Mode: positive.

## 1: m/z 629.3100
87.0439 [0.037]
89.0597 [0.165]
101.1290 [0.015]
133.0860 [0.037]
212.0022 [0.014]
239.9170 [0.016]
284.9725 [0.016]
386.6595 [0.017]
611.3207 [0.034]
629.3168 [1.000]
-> Fragments with one fitting formula: 89.0597 C4H9O2+, 87.0439 C4H7O2+. Retention time: 2.2 min.

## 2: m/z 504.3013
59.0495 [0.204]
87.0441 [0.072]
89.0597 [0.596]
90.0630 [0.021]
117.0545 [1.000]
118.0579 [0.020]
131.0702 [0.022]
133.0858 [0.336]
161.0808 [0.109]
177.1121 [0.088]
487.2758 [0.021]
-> Fragment formulas: 117.0545 C5H9O3+, 89.0597 C4H9O2+, 59.0495 C3H7O+. [M+NH4]+ of C21H42O12, probably COC(=O)COCCOCCOCCOCCOCCOCCOCCOCCOCCO. Likely class: Carboxylic acids and derivatives. Estimated probability 0.78. Retention time: 2.2 min.
Possible structures for C21H42O12 [M+NH4]+ (probability): COC(=O)COCCOCCOCCOCCOCCOCCOCCOCCOCCO, p=0.78; not listed, p=0.22

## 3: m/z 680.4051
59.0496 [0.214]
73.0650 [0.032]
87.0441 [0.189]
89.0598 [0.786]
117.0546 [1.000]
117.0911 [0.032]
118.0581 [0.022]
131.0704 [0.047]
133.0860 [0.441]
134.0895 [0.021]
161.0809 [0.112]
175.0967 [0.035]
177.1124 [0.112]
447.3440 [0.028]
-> Fragment formulas: 117.0546 C5H9O3+, 89.0598 C4H9O2+, 87.0441 C4H7O2+, 59.0496 C3H7O+. Tentatively COC(=O)COCCOCCOCCOCCOCCOCCOCCOCCOCCOCCOCCOCCOCCO (C29H58O16, [M+NH4]+). Likely class: Carboxylic acids and derivatives. Estimated probability 0.68. Retention time: 2.4 min.
Possible structures for C29H58O16 [M+NH4]+ (probability): COC(=O)COCCOCCOCCOCCOCCOCCOCCOCCOCCOCCOCCOCCOCCO, p=0.68; O=C(O)CCOCCOCCOCCOCCOCCOCCOCCOCCOCCOCCOCCOCCOCCO, p=0.03; not listed, p=0.29

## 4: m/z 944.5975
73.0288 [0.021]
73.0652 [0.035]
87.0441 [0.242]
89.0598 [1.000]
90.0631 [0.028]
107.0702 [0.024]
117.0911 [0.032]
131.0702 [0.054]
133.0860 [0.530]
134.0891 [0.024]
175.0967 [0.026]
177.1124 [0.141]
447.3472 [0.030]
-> Fragment formulas: 177.1124 C8H17O4+, 131.0702 C6H11O3+, 89.0598 C4H9O2+, 87.0441 C4H7O2+. Best ion formula, uncertain: C42H90NO21+. Estimated probability 0.61. Retention time: 2.4 min.

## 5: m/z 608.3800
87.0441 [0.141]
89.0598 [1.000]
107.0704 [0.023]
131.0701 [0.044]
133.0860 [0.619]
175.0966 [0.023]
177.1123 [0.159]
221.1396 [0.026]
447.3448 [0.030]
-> Tentative formulas, best first: C33H54NO9+ 0.85. Top candidate: [M+NH4]+ of C33H50O9. Assuming C33H54NO9+: fragment formulas: 131.0701 C6H11O3+, 87.0441 C4H7O2+. Retention time: 2.5 min.

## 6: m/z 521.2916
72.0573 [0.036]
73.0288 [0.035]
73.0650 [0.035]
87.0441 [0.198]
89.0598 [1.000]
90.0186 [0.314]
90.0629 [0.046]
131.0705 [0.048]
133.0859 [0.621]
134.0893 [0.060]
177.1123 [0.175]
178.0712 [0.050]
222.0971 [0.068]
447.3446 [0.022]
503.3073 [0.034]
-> Fragments with one fitting formula: 89.0598 C4H9O2+, 87.0441 C4H7O2+. Tentative formulas, best first: C20H45N2O13+ 0.08. Retention time: 2.5 min.

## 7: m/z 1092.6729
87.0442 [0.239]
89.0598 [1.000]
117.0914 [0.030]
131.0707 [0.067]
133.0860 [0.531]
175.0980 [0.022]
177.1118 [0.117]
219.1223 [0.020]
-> Assigned ions: 177.1118 C8H17O4+, 89.0598 C4H9O2+, 87.0442 C4H7O2+. [M+NH4]+ of C48H98O25, probably OCCOCCOCCOCCOCCOCCOCCOCCOCCOCCOCCOCCOCCOCCOCCOCCOCCOCCOCCOCCOCCOCCOCCOCCO. Estimated probability 0.71. Retention time: 2.5 min.
Possible structures for C48H98O25 [M+NH4]+ (probability): OCCOCCOCCOCCOCCOCCOCCOCCOCCOCCOCCOCCOCCOCCOCCOCCOCCOCCOCCOCCOCCOCCOCCOCCO, p=0.71; not listed, p=0.29

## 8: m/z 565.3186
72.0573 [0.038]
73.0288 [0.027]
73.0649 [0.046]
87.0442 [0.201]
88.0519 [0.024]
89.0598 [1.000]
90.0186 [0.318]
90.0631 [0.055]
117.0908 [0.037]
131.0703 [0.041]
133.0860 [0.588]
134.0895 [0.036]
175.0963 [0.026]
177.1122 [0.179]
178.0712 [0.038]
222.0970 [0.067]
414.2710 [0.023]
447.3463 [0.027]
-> Fragments with one fitting formula: 89.0598 C4H9O2+, 87.0442 C4H7O2+. Retention time: 2.6 min.

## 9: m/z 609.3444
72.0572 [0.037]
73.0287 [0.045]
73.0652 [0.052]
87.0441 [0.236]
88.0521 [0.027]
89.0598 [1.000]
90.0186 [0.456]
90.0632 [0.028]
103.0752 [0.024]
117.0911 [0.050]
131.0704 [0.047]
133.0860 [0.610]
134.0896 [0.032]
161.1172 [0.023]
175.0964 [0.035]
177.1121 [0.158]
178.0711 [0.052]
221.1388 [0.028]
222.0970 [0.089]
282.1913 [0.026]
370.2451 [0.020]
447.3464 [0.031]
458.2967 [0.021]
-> Likely formula C20H23NO ([2M+Na]+, ion C40H46N2NaO2+). This ion alone may not settle the call. Estimated probability 0.72. Retention time: 2.6 min.

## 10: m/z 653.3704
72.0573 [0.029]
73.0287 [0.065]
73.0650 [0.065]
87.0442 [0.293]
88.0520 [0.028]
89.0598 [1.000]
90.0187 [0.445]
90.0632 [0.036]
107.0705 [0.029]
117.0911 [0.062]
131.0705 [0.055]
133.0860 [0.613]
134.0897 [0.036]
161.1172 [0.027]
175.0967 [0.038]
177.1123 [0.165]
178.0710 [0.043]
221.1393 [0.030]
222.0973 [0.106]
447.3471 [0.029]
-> Fragments with one fitting formula: 89.0598 C4H9O2+, 87.0442 C4H7O2+, 73.0650 C4H9O+. Retention time: 2.7 min.

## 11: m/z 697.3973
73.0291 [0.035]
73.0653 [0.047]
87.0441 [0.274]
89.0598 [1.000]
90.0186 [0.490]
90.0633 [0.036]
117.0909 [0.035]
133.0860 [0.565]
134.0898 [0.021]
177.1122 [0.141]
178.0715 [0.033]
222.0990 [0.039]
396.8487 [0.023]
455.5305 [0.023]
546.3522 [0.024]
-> Fragments with one fitting formula: 89.0598 C4H9O2+, 87.0441 C4H7O2+. Retention time: 2.7 min.

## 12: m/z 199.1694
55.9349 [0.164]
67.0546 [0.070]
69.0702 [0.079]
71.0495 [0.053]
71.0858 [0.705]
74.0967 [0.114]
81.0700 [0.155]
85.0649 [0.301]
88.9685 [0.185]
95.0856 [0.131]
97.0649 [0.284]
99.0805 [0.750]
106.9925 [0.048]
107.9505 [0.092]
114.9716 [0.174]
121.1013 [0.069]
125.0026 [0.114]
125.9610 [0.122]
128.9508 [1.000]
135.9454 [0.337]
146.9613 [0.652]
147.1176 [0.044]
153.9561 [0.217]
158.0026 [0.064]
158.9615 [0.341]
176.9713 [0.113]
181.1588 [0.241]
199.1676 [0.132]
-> Mass differences fit H2O to 181.1588. Fragment formulas: 99.0805 C6H11O+, 97.0649 C6H9O+, 85.0649 C5H9O+, 71.0858 C5H11+. Composition C12H23O2+; not identified further. Some main peaks are unassigned, so the spectrum may be mixed. Retention time: 2.7 min.

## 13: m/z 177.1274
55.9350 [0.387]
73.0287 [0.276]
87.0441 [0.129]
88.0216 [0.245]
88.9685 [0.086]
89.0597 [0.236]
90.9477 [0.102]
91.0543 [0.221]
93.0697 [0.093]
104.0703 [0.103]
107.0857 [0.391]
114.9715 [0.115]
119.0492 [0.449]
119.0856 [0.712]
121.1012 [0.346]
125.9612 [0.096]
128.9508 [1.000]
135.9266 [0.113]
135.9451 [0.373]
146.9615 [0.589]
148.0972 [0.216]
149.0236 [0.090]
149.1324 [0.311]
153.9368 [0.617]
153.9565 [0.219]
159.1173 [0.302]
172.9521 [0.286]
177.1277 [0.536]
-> Mass differences fit H2O to 159.1173, CO to 149.1324. Fragments: 119.0856 C9H11+, 119.0492 C8H7O+, 107.0857 C8H11+. Best ion formula, uncertain: C12H17O+. Some main peaks are unassigned, so the spectrum may be mixed. Retention time: 2.8 min.

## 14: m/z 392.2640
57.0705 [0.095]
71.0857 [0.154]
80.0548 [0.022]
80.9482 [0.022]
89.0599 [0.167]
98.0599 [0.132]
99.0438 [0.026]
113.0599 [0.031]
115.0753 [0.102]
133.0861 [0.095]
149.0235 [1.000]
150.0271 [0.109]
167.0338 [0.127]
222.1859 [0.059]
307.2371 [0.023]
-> Best ion formula, uncertain: C19H38NO7+. This ion alone may not settle the call. Estimated probability 0.56. Retention time: 2.9 min.

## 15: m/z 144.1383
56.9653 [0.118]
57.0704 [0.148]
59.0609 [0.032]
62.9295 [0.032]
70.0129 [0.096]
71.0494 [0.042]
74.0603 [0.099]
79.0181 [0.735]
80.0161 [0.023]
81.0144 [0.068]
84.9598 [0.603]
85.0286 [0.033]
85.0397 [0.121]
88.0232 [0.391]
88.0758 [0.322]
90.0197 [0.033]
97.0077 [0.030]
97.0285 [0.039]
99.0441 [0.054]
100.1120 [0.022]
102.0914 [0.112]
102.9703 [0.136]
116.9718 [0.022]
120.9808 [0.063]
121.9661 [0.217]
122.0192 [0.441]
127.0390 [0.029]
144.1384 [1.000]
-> Mass differences fit C3H6 to 102.0914, C4H8 to 88.0758. Main product ions: 102.0914 C5H12NO+, 88.0758 C4H10NO+, 74.0603 C3H8NO+, 57.0704 C4H9+. Likely formula C8H17NO ([M+H]+, ion C8H18NO+). Retention time: 2.9 min.

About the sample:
Source given for the study: environmental samples
Mass spectrometer: Q Exactive
Preparation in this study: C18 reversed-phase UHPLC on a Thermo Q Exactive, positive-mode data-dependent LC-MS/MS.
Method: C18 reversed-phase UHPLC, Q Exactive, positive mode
Data set: EMP 500 Metabolomics
Tags: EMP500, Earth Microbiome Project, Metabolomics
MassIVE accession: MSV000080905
